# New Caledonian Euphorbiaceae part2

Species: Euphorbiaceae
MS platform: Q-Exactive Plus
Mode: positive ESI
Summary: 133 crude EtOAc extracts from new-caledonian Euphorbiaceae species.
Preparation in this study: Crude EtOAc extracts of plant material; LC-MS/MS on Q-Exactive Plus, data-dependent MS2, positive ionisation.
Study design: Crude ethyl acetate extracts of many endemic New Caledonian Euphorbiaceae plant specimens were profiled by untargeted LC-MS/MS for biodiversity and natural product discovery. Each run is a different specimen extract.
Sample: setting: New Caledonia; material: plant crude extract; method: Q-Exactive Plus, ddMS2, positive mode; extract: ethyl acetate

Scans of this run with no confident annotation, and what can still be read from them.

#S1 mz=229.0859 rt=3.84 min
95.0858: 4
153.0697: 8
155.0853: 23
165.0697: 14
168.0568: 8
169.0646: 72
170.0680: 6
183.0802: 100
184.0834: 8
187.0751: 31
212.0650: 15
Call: By mass alone: 155.0853 C12H11+. Formula: undetermined. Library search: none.

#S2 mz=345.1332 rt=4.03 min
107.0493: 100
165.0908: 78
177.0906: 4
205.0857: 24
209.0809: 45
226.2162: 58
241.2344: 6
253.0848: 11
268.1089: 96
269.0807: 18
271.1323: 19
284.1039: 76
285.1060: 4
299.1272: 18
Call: By mass alone: 107.0493 C7H7O+. Formula: undetermined. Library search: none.

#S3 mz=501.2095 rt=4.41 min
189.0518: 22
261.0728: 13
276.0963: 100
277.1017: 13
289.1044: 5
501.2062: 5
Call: Formula: undetermined. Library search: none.

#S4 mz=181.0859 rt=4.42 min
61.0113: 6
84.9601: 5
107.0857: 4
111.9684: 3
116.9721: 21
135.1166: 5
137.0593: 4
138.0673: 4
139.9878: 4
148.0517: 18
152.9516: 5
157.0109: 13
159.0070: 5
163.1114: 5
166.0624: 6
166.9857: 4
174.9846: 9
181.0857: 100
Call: By mass alone: 107.0857 C8H11+. Formula: undetermined. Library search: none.

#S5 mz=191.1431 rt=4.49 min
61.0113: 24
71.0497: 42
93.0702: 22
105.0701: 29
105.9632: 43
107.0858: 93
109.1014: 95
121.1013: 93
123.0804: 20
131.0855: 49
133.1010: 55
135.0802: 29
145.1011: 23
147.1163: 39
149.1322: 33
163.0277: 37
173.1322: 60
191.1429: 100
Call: By mass alone: 145.1011 C11H13+, 135.0802 C9H11O+, 133.1010 C10H13+, 131.0855 C10H11+, 123.0804 C8H11O+, 121.1013 C9H13+, 109.1014 C8H13+, 107.0858 C8H11+, 105.0701 C8H9+, 93.0702 C7H9+, 71.0497 C4H7O+. Formula: undetermined. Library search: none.

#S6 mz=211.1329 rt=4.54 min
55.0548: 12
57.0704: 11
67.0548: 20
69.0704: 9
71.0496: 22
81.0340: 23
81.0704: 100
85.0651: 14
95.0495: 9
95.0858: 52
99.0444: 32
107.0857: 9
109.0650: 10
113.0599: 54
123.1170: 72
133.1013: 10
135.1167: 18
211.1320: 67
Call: By mass alone: 135.1167 C10H15+, 133.1013 C10H13+, 123.1170 C9H15+, 113.0599 C6H9O2+, 109.0650 C7H9O+, 107.0857 C8H11+, 99.0444 C5H7O2+, 95.0858 C7H11+, 95.0495 C6H7O+, 85.0651 C5H9O+, 81.0704 C6H9+, 81.0340 C5H5O+, 71.0496 C4H7O+, 69.0704 C5H9+, 67.0548 C5H7+, 57.0704 C4H9+, 55.0548 C4H7+. Formula: undetermined. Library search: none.

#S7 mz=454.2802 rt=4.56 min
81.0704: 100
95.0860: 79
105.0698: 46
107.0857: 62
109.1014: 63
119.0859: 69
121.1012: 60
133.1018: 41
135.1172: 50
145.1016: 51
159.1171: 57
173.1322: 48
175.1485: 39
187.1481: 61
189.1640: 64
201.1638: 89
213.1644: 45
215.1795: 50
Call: By mass alone: 159.1171 C12H15+, 145.1016 C11H13+, 135.1172 C10H15+, 133.1018 C10H13+, 121.1012 C9H13+, 119.0859 C9H11+, 109.1014 C8H13+, 107.0857 C8H11+, 105.0698 C8H9+, 95.0860 C7H11+, 81.0704 C6H9+. Formula: undetermined. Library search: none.

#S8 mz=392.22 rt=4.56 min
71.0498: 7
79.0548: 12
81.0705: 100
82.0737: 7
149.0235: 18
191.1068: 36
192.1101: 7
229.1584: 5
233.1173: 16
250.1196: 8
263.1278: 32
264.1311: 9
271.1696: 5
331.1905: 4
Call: By mass alone: 81.0705 C6H9+, 79.0548 C6H7+. Formula: undetermined. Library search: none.

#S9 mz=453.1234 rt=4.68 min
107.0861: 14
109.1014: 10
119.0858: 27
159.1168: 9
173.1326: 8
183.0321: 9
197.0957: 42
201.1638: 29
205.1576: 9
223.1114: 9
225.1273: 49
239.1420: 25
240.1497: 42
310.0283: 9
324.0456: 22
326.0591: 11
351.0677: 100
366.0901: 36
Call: By mass alone: 173.1326 C13H17+, 159.1168 C12H15+, 119.0858 C9H11+, 109.1014 C8H13+, 107.0861 C8H11+. Formula: undetermined. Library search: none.

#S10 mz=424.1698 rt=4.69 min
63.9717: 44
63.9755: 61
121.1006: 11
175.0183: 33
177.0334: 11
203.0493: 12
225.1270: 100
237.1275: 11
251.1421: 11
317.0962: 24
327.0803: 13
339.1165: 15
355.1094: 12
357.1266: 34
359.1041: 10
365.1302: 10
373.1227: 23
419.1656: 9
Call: Formula: undetermined. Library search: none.

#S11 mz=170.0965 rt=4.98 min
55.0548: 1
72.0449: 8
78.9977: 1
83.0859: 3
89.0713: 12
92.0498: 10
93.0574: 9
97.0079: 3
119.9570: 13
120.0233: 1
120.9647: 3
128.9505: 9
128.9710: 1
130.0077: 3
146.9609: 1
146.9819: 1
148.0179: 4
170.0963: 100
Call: By mass alone: 92.0498 C6H6N+, 55.0548 C4H7+. Formula: undetermined. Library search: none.

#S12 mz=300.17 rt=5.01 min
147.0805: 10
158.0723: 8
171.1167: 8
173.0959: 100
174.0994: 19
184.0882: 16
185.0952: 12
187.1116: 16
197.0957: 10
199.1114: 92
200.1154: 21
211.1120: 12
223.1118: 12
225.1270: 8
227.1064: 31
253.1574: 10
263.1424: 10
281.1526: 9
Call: By mass alone: 171.1167 C13H15+. Formula: undetermined. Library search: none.

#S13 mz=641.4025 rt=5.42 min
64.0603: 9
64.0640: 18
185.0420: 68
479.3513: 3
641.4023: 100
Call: Formula: undetermined. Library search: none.

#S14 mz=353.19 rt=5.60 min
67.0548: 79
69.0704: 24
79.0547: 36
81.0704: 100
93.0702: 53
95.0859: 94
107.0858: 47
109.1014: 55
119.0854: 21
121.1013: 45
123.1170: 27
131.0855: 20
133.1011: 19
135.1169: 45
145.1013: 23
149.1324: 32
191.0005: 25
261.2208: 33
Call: By mass alone: 149.1324 C11H17+, 145.1013 C11H13+, 135.1169 C10H15+, 133.1011 C10H13+, 131.0855 C10H11+, 123.1170 C9H15+, 121.1013 C9H13+, 119.0854 C9H11+, 109.1014 C8H13+, 107.0858 C8H11+, 95.0859 C7H11+, 93.0702 C7H9+, 81.0704 C6H9+, 79.0547 C6H7+, 69.0704 C5H9+, 67.0548 C5H7+. Formula: undetermined. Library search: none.

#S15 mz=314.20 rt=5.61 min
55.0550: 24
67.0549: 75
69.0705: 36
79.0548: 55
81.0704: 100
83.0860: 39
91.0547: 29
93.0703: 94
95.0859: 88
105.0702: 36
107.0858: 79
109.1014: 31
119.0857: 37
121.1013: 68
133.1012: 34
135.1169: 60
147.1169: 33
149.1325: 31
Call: By mass alone: 149.1325 C11H17+, 147.1169 C11H15+, 135.1169 C10H15+, 133.1012 C10H13+, 121.1013 C9H13+, 119.0857 C9H11+, 109.1014 C8H13+, 107.0858 C8H11+, 105.0702 C8H9+, 95.0859 C7H11+, 93.0703 C7H9+, 91.0547 C7H7+, 83.0860 C6H11+, 81.0704 C6H9+, 79.0548 C6H7+, 69.0705 C5H9+. Formula: undetermined. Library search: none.

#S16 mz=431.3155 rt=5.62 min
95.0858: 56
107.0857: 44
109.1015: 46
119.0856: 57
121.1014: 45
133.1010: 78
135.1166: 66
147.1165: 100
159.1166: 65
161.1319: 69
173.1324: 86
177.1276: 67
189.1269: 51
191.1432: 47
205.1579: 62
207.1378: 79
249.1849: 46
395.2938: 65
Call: By mass alone: 173.1324 C13H17+, 159.1166 C12H15+, 135.1166 C10H15+, 133.1010 C10H13+, 121.1014 C9H13+, 119.0856 C9H11+, 109.1015 C8H13+, 107.0857 C8H11+, 95.0858 C7H11+. Formula: undetermined. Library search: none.

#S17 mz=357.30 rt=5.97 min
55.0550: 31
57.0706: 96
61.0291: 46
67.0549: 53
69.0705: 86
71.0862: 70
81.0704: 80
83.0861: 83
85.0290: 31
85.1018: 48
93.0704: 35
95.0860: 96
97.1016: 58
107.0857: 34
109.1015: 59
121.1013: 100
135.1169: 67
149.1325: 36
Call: By mass alone: 149.1325 C11H17+, 135.1169 C10H15+, 121.1013 C9H13+, 109.1015 C8H13+, 107.0857 C8H11+, 97.1016 C7H13+, 95.0860 C7H11+, 93.0704 C7H9+, 85.1018 C6H13+, 85.0290 C4H5O2+, 83.0861 C6H11+, 81.0704 C6H9+, 71.0862 C5H11+, 69.0705 C5H9+. Formula: undetermined. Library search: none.

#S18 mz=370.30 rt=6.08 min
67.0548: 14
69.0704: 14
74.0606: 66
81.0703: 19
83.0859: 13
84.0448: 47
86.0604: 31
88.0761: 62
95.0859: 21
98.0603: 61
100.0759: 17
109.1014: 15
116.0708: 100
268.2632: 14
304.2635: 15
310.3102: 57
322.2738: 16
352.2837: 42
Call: By mass alone: 116.0708 C5H10NO2+, 109.1014 C8H13+, 100.0759 C5H10NO+, 98.0603 C5H8NO+, 95.0859 C7H11+, 88.0761 C4H10NO+, 86.0604 C4H8NO+, 84.0448 C4H6NO+, 83.0859 C6H11+, 81.0703 C6H9+, 74.0606 C3H8NO+, 69.0704 C5H9+, 67.0548 C5H7+. Formula: undetermined. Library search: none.

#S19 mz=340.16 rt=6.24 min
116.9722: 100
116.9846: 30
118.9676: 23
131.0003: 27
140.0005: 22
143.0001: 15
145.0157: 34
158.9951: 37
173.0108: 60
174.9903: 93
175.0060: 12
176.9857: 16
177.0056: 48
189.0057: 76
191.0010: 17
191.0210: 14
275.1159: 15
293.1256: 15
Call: Formula: undetermined. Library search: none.

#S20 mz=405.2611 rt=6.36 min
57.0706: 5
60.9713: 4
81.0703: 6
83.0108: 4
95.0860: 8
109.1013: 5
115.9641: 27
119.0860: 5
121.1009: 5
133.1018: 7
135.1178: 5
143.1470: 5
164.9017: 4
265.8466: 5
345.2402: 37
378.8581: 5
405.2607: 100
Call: By mass alone: 133.1018 C10H13+, 121.1009 C9H13+, 119.0860 C9H11+, 109.1013 C8H13+, 95.0860 C7H11+, 81.0703 C6H9+. Formula: undetermined. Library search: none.

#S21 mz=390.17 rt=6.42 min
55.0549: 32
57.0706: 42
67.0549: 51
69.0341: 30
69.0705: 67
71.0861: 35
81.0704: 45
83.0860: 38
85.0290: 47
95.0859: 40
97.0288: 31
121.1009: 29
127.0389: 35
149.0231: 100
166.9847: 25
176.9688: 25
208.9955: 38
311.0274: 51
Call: By mass alone: 149.0231 C8H5O3+, 127.0389 C6H7O3+, 121.1009 C9H13+, 97.0288 C5H5O2+, 95.0859 C7H11+, 85.0290 C4H5O2+, 83.0860 C6H11+, 81.0704 C6H9+, 71.0861 C5H11+, 69.0705 C5H9+, 69.0341 C4H5O+, 67.0549 C5H7+. Formula: undetermined. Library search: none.

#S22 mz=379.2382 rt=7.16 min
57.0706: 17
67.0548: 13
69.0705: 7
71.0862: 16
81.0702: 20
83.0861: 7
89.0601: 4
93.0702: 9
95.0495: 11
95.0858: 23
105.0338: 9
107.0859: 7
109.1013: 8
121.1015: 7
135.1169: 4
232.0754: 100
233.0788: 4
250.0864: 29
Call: By mass alone: 121.1015 C9H13+, 109.1013 C8H13+, 107.0859 C8H11+, 95.0858 C7H11+, 95.0495 C6H7O+, 93.0702 C7H9+, 83.0861 C6H11+, 81.0702 C6H9+, 69.0705 C5H9+, 67.0548 C5H7+. Formula: undetermined. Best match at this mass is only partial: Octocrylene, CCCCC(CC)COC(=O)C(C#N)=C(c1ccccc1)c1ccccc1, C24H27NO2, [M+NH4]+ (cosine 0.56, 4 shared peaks).

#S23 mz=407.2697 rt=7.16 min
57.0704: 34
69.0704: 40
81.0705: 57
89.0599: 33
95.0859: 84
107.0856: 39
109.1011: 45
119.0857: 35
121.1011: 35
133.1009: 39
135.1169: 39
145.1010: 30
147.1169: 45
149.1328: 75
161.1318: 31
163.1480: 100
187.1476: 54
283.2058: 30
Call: By mass alone: 163.1480 C12H19+, 149.1328 C11H17+, 147.1169 C11H15+, 145.1010 C11H13+, 135.1169 C10H15+, 133.1009 C10H13+, 121.1011 C9H13+, 119.0857 C9H11+, 109.1011 C8H13+, 107.0856 C8H11+, 95.0859 C7H11+, 89.0599 C4H9O2+, 81.0705 C6H9+, 69.0704 C5H9+, 57.0704 C4H9+. Formula: undetermined. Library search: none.

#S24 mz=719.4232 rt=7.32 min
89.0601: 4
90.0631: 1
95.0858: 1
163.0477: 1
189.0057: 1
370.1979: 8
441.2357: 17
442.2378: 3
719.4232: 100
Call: By mass alone: 95.0858 C7H11+, 89.0601 C4H9O2+. Formula: undetermined. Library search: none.

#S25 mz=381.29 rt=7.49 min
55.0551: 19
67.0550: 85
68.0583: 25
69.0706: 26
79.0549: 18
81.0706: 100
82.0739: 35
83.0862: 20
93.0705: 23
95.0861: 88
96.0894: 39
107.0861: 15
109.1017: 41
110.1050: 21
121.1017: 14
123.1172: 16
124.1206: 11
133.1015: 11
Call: By mass alone: 133.1015 C10H13+, 123.1172 C9H15+, 121.1017 C9H13+, 109.1017 C8H13+, 107.0861 C8H11+, 95.0861 C7H11+, 93.0705 C7H9+. Formula: undetermined. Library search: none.
